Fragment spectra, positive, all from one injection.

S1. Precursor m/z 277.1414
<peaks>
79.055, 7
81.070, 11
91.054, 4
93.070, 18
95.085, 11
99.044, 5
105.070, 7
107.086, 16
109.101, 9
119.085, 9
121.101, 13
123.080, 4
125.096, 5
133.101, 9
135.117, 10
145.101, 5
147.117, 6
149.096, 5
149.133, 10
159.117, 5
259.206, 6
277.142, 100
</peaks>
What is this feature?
C14H22NaO4+; most likely C14H22O4 as [M+Na]+. No structure assigned. Confidence 0.86. It comes off at 5.0 min.
Peak assignments: 277.142 C14H22NaO4+ (precursor); 159.117 C12H15+; 149.133 C11H17+; 149.096 C10H13O+; 147.117 C11H15+; 145.101 C11H13+; 135.117 C10H15+; 133.101 C10H13+; 125.096 C8H13O+; 123.080 C8H11O+; 121.101 C9H13+; 119.085 C9H11+; 109.101 C8H13+; 107.086 C8H11+; 105.070 C8H9+; 99.044 C5H7O2+; 95.085 C7H11+; 93.070 C7H9+; 91.054 C7H7+; 81.070 C6H9+; 79.055 C6H7+

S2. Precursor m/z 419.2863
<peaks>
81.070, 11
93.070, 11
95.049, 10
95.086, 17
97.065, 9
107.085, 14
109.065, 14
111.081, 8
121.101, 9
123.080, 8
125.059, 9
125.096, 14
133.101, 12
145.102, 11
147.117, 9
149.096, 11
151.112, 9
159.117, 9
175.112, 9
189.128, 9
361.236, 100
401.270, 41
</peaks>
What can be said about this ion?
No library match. Formula: undetermined. Fragments with one fitting formula: 159.117 C12H15+, 151.112 C10H15O+, 149.096 C10H13O+, 147.117 C11H15+, 133.101 C10H13+, 125.096 C8H13O+, 125.059 C7H9O2+, 123.080 C8H11O+, 121.101 C9H13+, 111.081 C7H11O+, 109.065 C7H9O+, 107.085 C8H11+, 97.065 C6H9O+, 95.086 C7H11+, 95.049 C6H7O+, 93.070 C7H9+, 81.070 C6H9+. It comes off at 4.7 min.

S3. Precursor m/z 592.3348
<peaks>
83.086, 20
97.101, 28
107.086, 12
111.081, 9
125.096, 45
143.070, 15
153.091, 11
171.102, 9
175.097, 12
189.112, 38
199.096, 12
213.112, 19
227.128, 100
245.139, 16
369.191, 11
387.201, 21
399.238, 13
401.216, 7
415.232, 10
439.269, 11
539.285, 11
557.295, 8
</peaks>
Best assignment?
Tentative composition C28H50NO12+. It comes off at 4.9 min.
Peak assignments: 557.295 C28H45O11+ (loss of H2O + NH3); 539.285 C28H43O10+ (loss of 2 H2O + NH3); 439.269 C24H39O7+; 415.232 C21H35O8+; 401.216 C20H33O8+; 399.238 C21H35O7+; 387.201 C19H31O8+; 369.191 C19H29O7+; 245.139 C12H21O5+; 227.128 C12H19O4+; 213.112 C11H17O4+; 199.096 C10H15O4+; 189.112 C9H17O4+; 175.097 C8H15O4+; 171.102 C9H15O3+; 153.091 C9H13O2+; 143.070 C7H11O3+; 125.096 C8H13O+; 111.081 C7H11O+; 107.086 C8H11+; 97.101 C7H13+; 83.086 C6H11+

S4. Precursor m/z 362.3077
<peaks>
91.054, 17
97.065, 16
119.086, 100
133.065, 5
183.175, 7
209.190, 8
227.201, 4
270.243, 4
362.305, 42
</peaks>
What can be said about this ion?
Tentative composition C23H40NO2+. Confidence 0.80. It comes off at 4.6 min.
Peak assignments: 362.305 C23H40NO2+ (precursor); 270.243 C16H32NO2+ (loss of C7H8); 227.201 C14H27O2+; 209.190 C14H25O+; 183.175 C12H23O+; 133.065 C9H9O+; 119.086 C9H11+; 97.065 C6H9O+; 91.054 C7H7+

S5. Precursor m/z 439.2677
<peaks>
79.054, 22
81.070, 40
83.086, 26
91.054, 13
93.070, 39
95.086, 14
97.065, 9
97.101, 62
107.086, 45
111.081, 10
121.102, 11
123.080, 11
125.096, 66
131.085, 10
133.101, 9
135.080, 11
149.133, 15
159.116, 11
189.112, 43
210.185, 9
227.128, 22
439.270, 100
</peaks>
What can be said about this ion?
Tentative composition C24H39O7+. Confidence 0.74. It comes off at 4.8 min.
Peak assignments: 439.270 C24H39O7+ (precursor); 227.128 C12H19O4+; 189.112 C9H17O4+; 159.116 C12H15+; 149.133 C11H17+; 135.080 C9H11O+; 133.101 C10H13+; 131.085 C10H11+; 125.096 C8H13O+; 123.080 C8H11O+; 121.102 C9H13+; 111.081 C7H11O+; 107.086 C8H11+; 97.101 C7H13+; 97.065 C6H9O+; 95.086 C7H11+; 93.070 C7H9+; 91.054 C7H7+; 83.086 C6H11+; 81.070 C6H9+; 79.054 C6H7+

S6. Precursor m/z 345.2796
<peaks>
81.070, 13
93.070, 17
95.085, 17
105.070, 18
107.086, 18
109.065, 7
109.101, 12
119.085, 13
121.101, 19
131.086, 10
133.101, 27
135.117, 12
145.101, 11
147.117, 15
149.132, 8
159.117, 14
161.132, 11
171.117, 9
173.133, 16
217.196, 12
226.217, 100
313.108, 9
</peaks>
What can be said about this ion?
Composition C23H37O2+; not identified further. Confidence 0.94. It comes off at 4.6 min.
Peak assignments: 217.196 C16H25+; 173.133 C13H17+; 171.117 C13H15+; 161.132 C12H17+; 159.117 C12H15+; 149.132 C11H17+; 147.117 C11H15+; 145.101 C11H13+; 135.117 C10H15+; 133.101 C10H13+; 131.086 C10H11+; 121.101 C9H13+; 119.085 C9H11+; 109.101 C8H13+; 109.065 C7H9O+; 107.086 C8H11+; 105.070 C8H9+; 95.085 C7H11+; 93.070 C7H9+; 81.070 C6H9+

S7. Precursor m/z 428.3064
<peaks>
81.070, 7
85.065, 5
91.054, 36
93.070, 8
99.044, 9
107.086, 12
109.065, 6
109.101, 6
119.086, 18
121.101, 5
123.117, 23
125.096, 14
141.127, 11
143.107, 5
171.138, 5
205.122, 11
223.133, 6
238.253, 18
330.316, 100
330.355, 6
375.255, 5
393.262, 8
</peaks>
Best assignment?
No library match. Formula: undetermined. Fragments with one fitting formula: 171.138 C10H19O2+, 141.127 C9H17O+, 125.096 C8H13O+, 123.117 C9H15+, 121.101 C9H13+, 119.086 C9H11+, 109.101 C8H13+, 109.065 C7H9O+, 107.086 C8H11+, 99.044 C5H7O2+, 93.070 C7H9+, 91.054 C7H7+, 81.070 C6H9+. It comes off at 4.9 min.

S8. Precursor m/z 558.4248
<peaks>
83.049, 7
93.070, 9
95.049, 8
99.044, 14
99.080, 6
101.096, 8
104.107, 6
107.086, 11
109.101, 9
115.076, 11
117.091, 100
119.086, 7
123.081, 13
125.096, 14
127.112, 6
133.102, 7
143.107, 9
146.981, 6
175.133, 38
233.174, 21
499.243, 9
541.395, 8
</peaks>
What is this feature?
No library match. Ranked ion formulas (unconfirmed): C33H56N3O4+ (92% of fragment height). Fragments with one fitting formula: 143.107 C8H15O2+, 133.102 C10H13+, 127.112 C8H15O+, 125.096 C8H13O+, 123.081 C8H11O+, 119.086 C9H11+, 117.091 C6H13O2+, 115.076 C6H11O2+, 109.101 C8H13+, 107.086 C8H11+, 104.107 C5H14NO+, 101.096 C6H13O+, 99.080 C6H11O+, 99.044 C5H7O2+, 95.049 C6H7O+, 93.070 C7H9+, 83.049 C5H7O+. It comes off at 4.6 min.

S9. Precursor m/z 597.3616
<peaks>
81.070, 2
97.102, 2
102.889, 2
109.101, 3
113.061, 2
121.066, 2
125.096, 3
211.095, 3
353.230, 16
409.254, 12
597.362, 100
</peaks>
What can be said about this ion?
C30H54NaO10+; most likely C30H54O10 as [M+Na]+. No structure assigned. Confidence 0.85. It comes off at 4.8 min.
Peak assignments: 597.362 C30H54NaO10+ (precursor); 353.230 C18H34NaO5+; 211.095 C9H16NaO4+; 125.096 C8H13O+; 109.101 C8H13+; 97.102 C7H13+; 81.070 C6H9+

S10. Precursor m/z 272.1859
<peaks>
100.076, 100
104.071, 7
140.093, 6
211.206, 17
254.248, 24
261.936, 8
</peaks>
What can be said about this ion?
Tentative composition C14H26NO4+. Confidence 0.56. It comes off at 5.0 min.
Peak assignments: 104.071 C4H10NO2+; 100.076 C5H10NO+

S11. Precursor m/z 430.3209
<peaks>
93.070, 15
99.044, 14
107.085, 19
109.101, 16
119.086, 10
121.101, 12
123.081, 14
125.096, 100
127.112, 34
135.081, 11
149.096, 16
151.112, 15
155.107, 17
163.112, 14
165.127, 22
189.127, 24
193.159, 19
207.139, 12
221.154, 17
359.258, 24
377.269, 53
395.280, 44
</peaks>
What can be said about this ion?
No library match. Formula: undetermined. Fragments with one fitting formula: 165.127 C11H17O+, 163.112 C11H15O+, 155.107 C9H15O2+, 151.112 C10H15O+, 149.096 C10H13O+, 135.081 C9H11O+, 127.112 C8H15O+, 125.096 C8H13O+, 123.081 C8H11O+, 121.101 C9H13+, 119.086 C9H11+, 109.101 C8H13+, 107.085 C8H11+, 99.044 C5H7O2+, 93.070 C7H9+. It comes off at 4.6 min.

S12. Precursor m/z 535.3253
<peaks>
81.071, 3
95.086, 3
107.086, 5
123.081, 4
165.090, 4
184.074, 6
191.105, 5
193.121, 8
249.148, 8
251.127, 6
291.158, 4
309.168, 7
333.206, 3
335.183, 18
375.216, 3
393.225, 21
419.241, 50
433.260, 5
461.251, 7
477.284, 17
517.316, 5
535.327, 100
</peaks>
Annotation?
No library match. Ranked ion formulas (unconfirmed): C29H44N4NaO4+ (97% of fragment height). Fragments with one fitting formula: 123.081 C8H11O+, 107.086 C8H11+, 95.086 C7H11+. It comes off at 4.6 min.

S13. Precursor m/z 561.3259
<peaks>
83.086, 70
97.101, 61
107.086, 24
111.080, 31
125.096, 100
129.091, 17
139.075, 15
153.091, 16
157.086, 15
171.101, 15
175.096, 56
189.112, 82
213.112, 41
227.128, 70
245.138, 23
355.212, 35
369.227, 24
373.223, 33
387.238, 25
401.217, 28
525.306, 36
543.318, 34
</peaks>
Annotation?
Tentative composition C28H49O11+. It comes off at 4.9 min.
Peak assignments: 543.318 C28H47O10+ (loss of H2O); 525.306 C28H45O9+ (loss of 2 H2O); 401.217 C20H33O8+; 387.238 C20H35O7+; 373.223 C19H33O7+; 369.227 C20H33O6+; 355.212 C19H31O6+; 245.138 C12H21O5+; 227.128 C12H19O4+; 213.112 C11H17O4+; 189.112 C9H17O4+; 175.096 C8H15O4+; 171.101 C9H15O3+; 157.086 C8H13O3+; 153.091 C9H13O2+; 139.075 C8H11O2+; 129.091 C7H13O2+; 125.096 C8H13O+; 111.080 C7H11O+; 107.086 C8H11+; 97.101 C7H13+; 83.086 C6H11+

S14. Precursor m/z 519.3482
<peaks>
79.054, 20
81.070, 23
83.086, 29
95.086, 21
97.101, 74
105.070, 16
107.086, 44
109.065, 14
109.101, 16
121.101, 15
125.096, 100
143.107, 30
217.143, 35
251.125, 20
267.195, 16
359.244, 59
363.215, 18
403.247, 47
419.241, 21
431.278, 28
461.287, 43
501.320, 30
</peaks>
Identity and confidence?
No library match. Formula: undetermined. Fragments with one fitting formula: 143.107 C8H15O2+, 125.096 C8H13O+, 121.101 C9H13+, 109.101 C8H13+, 109.065 C7H9O+, 107.086 C8H11+, 105.070 C8H9+, 97.101 C7H13+, 95.086 C7H11+, 83.086 C6H11+, 81.070 C6H9+, 79.054 C6H7+. It comes off at 4.9 min.

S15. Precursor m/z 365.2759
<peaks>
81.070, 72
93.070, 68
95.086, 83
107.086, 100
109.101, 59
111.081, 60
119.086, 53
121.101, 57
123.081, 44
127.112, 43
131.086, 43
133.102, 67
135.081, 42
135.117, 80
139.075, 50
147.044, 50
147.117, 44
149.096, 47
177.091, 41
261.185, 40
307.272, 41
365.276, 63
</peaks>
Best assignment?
[M+Na]+ of C19H38N2O3; a weak lead is Lauramidopropyl betaine, CCCCCCCCCCCC(=O)NCCC[N+](C)(C)CC(=O)[O-] or something close to it. A better scan would help confirm this. Confidence 0.51. It comes off at 4.6 min.
Peak assignments: 365.276 C19H38N2NaO3+ (precursor); 307.272 C17H36N2NaO+ (loss of C2H2O2); 177.091 C11H13O2+; 149.096 C10H13O+; 147.117 C11H15+; 139.075 C8H11O2+; 135.117 C10H15+; 135.081 C9H11O+; 133.102 C10H13+; 131.086 C10H11+; 127.112 C8H15O+; 123.081 C8H11O+; 121.101 C9H13+; 119.086 C9H11+; 111.081 C7H11O+; 109.101 C8H13+; 107.086 C8H11+; 95.086 C7H11+; 93.070 C7H9+; 81.070 C6H9+
Structure candidates for C19H38N2O3 [M+Na]+, most likely first: Lauramidopropyl betaine, CCCCCCCCCCCC(=O)NCCC[N+](C)(C)CC(=O)[O-] (51%); other (49%)

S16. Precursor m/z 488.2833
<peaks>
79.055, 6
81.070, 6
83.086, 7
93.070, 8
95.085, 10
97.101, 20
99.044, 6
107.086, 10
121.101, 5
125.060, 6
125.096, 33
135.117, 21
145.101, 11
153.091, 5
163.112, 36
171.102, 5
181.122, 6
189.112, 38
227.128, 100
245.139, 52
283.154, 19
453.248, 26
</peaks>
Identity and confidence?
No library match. Formula: undetermined. Fragments with one fitting formula: 171.102 C9H15O3+, 163.112 C11H15O+, 153.091 C9H13O2+, 145.101 C11H13+, 135.117 C10H15+, 125.096 C8H13O+, 125.060 C7H9O2+, 107.086 C8H11+, 99.044 C5H7O2+, 97.101 C7H13+, 95.085 C7H11+, 93.070 C7H9+, 83.086 C6H11+, 81.070 C6H9+, 79.055 C6H7+. It comes off at 4.7 min.

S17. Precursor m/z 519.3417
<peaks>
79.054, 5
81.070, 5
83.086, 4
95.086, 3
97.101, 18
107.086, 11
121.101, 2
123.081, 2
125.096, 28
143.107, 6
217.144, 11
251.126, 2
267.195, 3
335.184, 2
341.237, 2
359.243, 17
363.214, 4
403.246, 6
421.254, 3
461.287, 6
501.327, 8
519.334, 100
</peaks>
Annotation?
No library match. Formula: undetermined. Fragments with one fitting formula: 143.107 C8H15O2+, 125.096 C8H13O+, 121.101 C9H13+, 107.086 C8H11+, 97.101 C7H13+, 95.086 C7H11+, 83.086 C6H11+, 81.070 C6H9+, 79.054 C6H7+. It comes off at 4.9 min.

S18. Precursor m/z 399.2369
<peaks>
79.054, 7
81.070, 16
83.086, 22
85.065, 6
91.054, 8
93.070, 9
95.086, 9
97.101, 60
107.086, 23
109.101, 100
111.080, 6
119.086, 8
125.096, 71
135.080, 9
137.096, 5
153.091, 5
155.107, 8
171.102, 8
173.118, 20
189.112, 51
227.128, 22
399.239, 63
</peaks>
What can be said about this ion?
C21H35O7+; most likely C21H34O7 as [M+H]+. No structure assigned. Confidence 0.74. It comes off at 4.7 min.
Peak assignments: 399.239 C21H35O7+ (precursor); 227.128 C12H19O4+; 189.112 C9H17O4+; 173.118 C9H17O3+; 171.102 C9H15O3+; 155.107 C9H15O2+; 153.091 C9H13O2+; 137.096 C9H13O+; 135.080 C9H11O+; 125.096 C8H13O+; 119.086 C9H11+; 111.080 C7H11O+; 109.101 C8H13+; 107.086 C8H11+; 97.101 C7H13+; 95.086 C7H11+; 93.070 C7H9+; 91.054 C7H7+; 85.065 C5H9O+; 83.086 C6H11+; 81.070 C6H9+; 79.054 C6H7+

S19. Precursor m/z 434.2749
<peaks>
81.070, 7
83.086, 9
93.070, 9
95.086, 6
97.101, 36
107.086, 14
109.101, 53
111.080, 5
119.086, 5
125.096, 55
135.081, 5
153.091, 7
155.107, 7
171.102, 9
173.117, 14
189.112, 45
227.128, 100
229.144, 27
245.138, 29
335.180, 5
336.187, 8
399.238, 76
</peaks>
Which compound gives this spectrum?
Tentative composition C21H40NO8+. It comes off at 4.7 min.
Peak assignments: 399.238 C21H35O7+ (loss of H2O + NH3); 245.138 C12H21O5+; 229.144 C12H21O4+; 227.128 C12H19O4+; 189.112 C9H17O4+; 173.117 C9H17O3+; 171.102 C9H15O3+; 155.107 C9H15O2+; 153.091 C9H13O2+; 135.081 C9H11O+; 125.096 C8H13O+; 119.086 C9H11+; 111.080 C7H11O+; 109.101 C8H13+; 107.086 C8H11+; 97.101 C7H13+; 95.086 C7H11+; 93.070 C7H9+; 83.086 C6H11+; 81.070 C6H9+

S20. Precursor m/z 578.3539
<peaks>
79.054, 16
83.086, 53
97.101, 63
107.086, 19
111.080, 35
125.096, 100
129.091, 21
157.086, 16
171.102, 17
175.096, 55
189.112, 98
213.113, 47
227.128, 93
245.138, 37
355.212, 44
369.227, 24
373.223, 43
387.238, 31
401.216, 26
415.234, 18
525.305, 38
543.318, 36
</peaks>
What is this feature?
Tentative composition C28H52NO11+. It comes off at 4.9 min.
Peak assignments: 543.318 C28H47O10+ (loss of H2O + NH3); 525.305 C28H45O9+ (loss of 2 H2O + NH3); 415.234 C21H35O8+; 401.216 C20H33O8+; 387.238 C20H35O7+; 373.223 C19H33O7+; 369.227 C20H33O6+; 355.212 C19H31O6+; 245.138 C12H21O5+; 227.128 C12H19O4+; 213.113 C11H17O4+; 189.112 C9H17O4+; 175.096 C8H15O4+; 171.102 C9H15O3+; 157.086 C8H13O3+; 129.091 C7H13O2+; 125.096 C8H13O+; 111.080 C7H11O+; 107.086 C8H11+; 97.101 C7H13+; 83.086 C6H11+; 79.054 C6H7+

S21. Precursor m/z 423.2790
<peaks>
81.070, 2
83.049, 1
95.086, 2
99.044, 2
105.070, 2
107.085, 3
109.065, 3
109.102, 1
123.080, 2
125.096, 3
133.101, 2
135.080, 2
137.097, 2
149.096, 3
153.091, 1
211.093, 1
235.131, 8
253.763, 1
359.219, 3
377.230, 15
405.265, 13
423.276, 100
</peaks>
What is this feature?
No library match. Formula: undetermined. Fragments with one fitting formula: 137.097 C9H13O+, 135.080 C9H11O+, 133.101 C10H13+, 125.096 C8H13O+, 123.080 C8H11O+, 109.102 C8H13+, 109.065 C7H9O+, 107.085 C8H11+, 105.070 C8H9+, 99.044 C5H7O2+, 95.086 C7H11+, 83.049 C5H7O+, 81.070 C6H9+. It comes off at 4.4 min.

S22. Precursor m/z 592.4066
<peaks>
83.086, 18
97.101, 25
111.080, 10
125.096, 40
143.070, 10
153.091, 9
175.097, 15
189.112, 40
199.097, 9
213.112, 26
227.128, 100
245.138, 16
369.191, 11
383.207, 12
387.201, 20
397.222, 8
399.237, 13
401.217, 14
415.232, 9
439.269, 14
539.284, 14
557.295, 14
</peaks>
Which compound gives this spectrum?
Tentative composition C30H58NO10+. Confidence 0.58. It comes off at 4.9 min.
Peak assignments: 245.138 C12H21O5+; 227.128 C12H19O4+; 213.112 C11H17O4+; 199.097 C10H15O4+; 189.112 C9H17O4+; 175.097 C8H15O4+; 153.091 C9H13O2+; 143.070 C7H11O3+; 125.096 C8H13O+; 111.080 C7H11O+; 97.101 C7H13+; 83.086 C6H11+

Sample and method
Species named by the depositors: Homo sapiens
MS platform: Q Exactive
Study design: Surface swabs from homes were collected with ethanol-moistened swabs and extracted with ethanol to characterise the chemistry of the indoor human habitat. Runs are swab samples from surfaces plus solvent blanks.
Extract: ethanol
Material: surface swab
Setting: house
Project: Homechem LCMS data
